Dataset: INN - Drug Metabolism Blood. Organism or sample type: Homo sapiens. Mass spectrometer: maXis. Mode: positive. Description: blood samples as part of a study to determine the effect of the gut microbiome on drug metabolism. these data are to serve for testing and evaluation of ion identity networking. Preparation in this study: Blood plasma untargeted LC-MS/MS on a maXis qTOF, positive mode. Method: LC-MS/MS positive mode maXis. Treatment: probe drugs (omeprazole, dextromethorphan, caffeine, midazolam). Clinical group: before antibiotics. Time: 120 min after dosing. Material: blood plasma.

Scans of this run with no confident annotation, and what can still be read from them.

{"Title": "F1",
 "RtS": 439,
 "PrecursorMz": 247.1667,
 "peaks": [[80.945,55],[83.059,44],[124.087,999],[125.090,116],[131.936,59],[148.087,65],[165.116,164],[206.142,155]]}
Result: Tentative composition C12H19N6+. This scan alone may not settle the call. Confidence 0.90.
Peaks: 83.059 C4H7N2+; 124.087 C6H10N3+; 148.087 C8H10N3+ loss of C4H9N3

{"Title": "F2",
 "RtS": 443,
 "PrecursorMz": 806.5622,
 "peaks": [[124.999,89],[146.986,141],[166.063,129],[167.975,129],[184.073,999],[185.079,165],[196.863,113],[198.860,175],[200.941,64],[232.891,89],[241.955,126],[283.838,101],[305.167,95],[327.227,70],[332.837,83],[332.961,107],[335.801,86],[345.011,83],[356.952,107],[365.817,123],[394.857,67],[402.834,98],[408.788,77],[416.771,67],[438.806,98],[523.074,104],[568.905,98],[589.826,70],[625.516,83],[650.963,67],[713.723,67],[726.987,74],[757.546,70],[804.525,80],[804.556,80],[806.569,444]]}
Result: Tentative composition C46H81NO8P+. Confidence 0.58.
Peaks: 124.999 C2H6O4P+; 166.063 C5H13NO3P+; 184.073 C5H15NO4P+; 806.569 C46H81NO8P+ (precursor)

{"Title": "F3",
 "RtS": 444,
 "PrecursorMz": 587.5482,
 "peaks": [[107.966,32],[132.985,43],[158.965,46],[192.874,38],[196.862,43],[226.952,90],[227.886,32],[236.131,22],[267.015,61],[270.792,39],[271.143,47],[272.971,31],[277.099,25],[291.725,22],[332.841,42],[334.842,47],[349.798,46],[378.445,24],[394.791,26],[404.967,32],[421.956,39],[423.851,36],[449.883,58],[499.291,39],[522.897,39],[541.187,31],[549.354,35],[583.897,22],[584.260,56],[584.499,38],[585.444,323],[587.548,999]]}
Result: The ion is C36H72N2NaO2+. This ion alone may not settle the call.

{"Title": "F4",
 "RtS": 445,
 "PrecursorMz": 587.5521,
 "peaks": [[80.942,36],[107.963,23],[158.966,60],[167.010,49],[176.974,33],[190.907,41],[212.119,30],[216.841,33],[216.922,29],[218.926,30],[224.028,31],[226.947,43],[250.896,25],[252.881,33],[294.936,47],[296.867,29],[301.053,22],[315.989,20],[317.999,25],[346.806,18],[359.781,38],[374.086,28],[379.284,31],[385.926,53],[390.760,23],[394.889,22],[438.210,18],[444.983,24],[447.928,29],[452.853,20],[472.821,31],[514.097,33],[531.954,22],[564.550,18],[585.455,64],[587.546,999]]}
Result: The ion is C36H72N2NaO2+. This ion alone may not settle the call.

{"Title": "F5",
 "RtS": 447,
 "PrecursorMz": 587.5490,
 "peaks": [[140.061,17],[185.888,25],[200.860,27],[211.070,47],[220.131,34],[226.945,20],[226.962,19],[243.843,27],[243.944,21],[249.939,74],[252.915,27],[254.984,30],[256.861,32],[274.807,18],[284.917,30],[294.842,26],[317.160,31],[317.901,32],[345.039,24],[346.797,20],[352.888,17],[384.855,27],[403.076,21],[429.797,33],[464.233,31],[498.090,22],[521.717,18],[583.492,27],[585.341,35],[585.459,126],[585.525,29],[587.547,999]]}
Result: Tentative composition C36H72N2NaO2+. This ion alone may not settle the call.

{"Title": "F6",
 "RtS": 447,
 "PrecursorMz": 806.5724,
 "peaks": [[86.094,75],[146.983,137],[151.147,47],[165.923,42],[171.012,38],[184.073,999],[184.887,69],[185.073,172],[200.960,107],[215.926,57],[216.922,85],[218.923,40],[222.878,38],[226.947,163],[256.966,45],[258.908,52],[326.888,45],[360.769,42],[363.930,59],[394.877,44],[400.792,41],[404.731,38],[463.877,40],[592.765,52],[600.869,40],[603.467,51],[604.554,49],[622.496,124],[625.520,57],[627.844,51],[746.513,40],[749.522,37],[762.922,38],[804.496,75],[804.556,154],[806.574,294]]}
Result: Likely formula C46H80NO8P ([M+H]+, ion C46H81NO8P+). Confidence 0.79.
Peaks: 146.983 C4H4O4P+; 151.147 C11H19+; 184.073 C5H15NO4P+; 806.574 C46H81NO8P+ (precursor)

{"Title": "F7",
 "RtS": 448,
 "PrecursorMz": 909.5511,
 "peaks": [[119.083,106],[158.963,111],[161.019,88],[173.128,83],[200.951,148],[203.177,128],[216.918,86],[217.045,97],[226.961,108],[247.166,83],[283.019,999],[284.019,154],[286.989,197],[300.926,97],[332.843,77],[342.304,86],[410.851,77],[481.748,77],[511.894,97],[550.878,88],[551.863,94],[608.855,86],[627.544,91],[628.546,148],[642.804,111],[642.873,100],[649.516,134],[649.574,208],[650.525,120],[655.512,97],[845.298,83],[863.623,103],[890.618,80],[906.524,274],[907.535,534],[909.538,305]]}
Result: Likely formula C47H83O13P ([M+Na]+, ion C47H83NaO13P+). Confidence 0.74.
Peaks: 226.961 C4H4O9P+

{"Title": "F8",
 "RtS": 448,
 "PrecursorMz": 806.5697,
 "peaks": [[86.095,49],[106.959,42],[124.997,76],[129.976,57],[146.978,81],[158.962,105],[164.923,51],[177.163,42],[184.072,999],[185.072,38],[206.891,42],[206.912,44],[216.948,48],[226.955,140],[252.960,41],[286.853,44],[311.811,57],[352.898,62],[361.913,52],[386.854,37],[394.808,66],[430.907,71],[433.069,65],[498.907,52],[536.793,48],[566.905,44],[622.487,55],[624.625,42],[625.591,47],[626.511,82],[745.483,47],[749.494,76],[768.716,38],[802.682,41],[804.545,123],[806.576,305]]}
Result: Likely formula C46H80NO8P ([M+H]+, ion C46H81NO8P+). Class: Glycerophospholipids. Confidence 0.86.
Peaks: 86.095 C5H12N+; 129.976 C3NO5+; 177.163 C13H21+; 184.072 C5H15NO4P+; 625.591 C43H77O2+; 806.576 C46H81NO8P+ (precursor)

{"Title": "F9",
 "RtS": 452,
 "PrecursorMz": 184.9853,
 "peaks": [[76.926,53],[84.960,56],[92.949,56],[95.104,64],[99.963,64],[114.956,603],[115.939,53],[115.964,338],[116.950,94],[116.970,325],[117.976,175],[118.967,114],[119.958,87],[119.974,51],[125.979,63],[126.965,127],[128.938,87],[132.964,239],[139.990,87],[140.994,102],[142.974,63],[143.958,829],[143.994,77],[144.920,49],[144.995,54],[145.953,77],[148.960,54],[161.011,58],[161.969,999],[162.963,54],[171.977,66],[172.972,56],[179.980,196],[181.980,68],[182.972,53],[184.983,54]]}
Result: Reads as inorganic or metal-containing ion. Confidence 0.80.

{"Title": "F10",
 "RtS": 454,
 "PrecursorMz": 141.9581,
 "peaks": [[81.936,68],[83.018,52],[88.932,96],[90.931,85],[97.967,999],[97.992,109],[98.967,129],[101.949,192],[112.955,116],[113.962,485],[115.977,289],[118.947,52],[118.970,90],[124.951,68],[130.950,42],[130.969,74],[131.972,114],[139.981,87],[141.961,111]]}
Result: Reads as inorganic or metal-containing ion. Confidence 0.80.

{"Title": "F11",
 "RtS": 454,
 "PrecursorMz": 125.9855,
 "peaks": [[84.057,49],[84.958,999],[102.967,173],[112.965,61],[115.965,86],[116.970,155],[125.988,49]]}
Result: Reads as inorganic or metal-containing ion. Confidence 0.80.

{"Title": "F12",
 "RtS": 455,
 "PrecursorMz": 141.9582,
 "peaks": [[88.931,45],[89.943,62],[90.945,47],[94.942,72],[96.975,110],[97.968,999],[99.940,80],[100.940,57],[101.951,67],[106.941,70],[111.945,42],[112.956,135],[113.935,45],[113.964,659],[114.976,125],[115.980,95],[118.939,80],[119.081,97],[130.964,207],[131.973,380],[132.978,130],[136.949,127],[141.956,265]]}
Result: Reads as inorganic or metal-containing ion. Confidence 0.80.

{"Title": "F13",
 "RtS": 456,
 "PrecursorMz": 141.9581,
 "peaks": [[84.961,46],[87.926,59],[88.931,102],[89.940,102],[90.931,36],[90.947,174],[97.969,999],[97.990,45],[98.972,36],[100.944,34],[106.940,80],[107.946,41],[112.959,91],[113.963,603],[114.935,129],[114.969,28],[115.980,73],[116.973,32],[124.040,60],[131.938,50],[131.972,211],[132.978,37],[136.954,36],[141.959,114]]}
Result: Reads as inorganic or metal-containing ion. Confidence 0.80.
